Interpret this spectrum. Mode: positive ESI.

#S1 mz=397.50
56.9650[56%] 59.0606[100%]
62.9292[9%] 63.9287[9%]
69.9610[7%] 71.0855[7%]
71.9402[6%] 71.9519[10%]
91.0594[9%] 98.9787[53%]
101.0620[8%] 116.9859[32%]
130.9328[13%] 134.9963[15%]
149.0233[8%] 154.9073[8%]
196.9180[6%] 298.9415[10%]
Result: Reads as inorganic or metal-containing ion. Retention 5.5 min.

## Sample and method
Study organism: Air samples (PM2.5)
Mass spectrometer: Q Exactive HF-X
This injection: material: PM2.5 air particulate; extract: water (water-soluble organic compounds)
Data set: MCOH LC-Orbitrap HRMS ESI+ WSOC Dataset
MassIVE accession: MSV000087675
